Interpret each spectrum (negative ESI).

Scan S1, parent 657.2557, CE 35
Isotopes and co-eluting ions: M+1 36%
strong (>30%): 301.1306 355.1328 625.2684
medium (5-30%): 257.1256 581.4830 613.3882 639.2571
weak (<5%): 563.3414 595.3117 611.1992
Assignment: Tentative formulas, best first: C35H37N4O9- 0.11. Eluted at 65.3 min.

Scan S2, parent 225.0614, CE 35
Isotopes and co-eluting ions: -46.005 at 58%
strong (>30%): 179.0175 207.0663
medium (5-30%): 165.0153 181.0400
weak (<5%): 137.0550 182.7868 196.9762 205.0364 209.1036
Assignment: Best ion formula, uncertain: C7H13O8-. Some main peaks are unassigned, so the spectrum may be mixed. Eluted at 65.8 min.

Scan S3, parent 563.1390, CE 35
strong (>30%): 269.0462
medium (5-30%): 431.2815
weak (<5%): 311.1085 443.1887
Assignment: Best ion formula, uncertain: C26H27O14-. The spectrum may be mixed. Eluted at 65.9 min.
Fragment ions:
269.0462 C15H9O5-
Structure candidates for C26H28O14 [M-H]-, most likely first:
Apiin, O=c1cc(-c2ccc(O)cc2)oc2cc(OC3OC(CO)C(O)C(O)C3OC3OCC(O)(CO)C3O)cc(O)c12 0.13
none of these 0.87

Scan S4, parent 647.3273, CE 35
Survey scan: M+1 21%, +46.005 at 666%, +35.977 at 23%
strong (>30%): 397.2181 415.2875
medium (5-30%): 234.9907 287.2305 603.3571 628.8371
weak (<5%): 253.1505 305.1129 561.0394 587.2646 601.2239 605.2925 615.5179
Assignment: Tentative formulas, best first: C39H46F3N2OS- 0.28. Eluted at 66.3 min.

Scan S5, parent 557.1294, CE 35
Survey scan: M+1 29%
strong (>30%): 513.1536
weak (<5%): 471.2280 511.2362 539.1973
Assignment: Unknown. Eluted at 66.5 min.

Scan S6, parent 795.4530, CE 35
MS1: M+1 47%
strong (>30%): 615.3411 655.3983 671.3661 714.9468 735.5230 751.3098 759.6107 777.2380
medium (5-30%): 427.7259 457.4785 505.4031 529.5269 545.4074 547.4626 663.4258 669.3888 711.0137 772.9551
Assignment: Best ion formula, uncertain: C42H67O14-. Some main peaks are unassigned, so the spectrum may be mixed. Eluted at 67.1 min.

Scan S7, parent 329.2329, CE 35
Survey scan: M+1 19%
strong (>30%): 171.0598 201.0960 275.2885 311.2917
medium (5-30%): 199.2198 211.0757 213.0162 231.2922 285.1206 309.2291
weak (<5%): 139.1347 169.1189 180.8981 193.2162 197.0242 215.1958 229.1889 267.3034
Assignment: Best ion formula, uncertain: C18H33O5-. Some main peaks are unassigned, so the spectrum may be mixed. Eluted at 67.2 min.

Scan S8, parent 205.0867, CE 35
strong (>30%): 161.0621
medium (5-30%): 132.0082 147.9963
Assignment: Best ion formula, uncertain: C12H13O3-. Eluted at 67.3 min.

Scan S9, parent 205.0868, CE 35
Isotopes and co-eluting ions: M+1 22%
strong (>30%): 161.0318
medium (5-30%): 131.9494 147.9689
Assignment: Best ion formula, uncertain: C12H13O3-. This scan alone may not settle the call. Some main peaks are unassigned, so the spectrum may be mixed. Eluted at 67.3 min.

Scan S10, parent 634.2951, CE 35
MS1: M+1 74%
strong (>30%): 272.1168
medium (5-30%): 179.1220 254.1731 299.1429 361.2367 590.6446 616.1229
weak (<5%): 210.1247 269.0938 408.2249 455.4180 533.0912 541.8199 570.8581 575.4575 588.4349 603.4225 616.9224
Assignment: Tentative formulas, best first: C35H44N3O6S- 0.10. Eluted at 67.4 min.

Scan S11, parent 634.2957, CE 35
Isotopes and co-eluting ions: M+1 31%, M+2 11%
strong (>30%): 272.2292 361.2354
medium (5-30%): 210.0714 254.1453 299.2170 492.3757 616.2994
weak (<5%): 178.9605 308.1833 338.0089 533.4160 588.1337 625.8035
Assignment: Tentative formulas, best first: C35H44N3O6S- 0.22. Eluted at 67.4 min.

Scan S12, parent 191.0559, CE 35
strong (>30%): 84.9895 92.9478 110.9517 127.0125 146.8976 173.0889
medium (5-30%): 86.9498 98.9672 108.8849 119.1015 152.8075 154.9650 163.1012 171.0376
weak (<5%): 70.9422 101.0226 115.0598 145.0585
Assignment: Best ion formula, uncertain: C7H11O6-. This scan alone may not settle the call. Some main peaks are unassigned, so the spectrum may be mixed. Eluted at 67.5 min.

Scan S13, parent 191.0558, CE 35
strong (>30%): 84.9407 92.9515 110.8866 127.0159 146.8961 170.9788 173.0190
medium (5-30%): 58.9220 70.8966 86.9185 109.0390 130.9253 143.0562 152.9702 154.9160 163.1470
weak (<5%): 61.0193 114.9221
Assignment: Best ion formula, uncertain: C7H11O6-. Some main peaks are unassigned, so the spectrum may be mixed. Eluted at 67.6 min.

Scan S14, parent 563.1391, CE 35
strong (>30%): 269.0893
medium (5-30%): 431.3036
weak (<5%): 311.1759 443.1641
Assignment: Tentative formulas, best first: C20H28N4O13P- 0.11. The spectrum may be mixed. Eluted at 67.7 min.

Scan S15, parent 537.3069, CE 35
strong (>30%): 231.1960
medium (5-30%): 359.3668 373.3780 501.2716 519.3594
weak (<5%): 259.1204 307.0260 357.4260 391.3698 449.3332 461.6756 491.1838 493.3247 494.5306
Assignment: Tentative formulas, best first: C29H45O9- 0.16. Eluted at 67.7 min.

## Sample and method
Listed for the study as a whole: Petroselinum crispum, blank sample
MS platform: LTQ-FT (Thermo Fisher Scientific)
This injection: tissue: shoot; treatment: cultivation shelf grown, 34S labeled; cultivar: Paramount
Study: LC-MS analysis of parsley
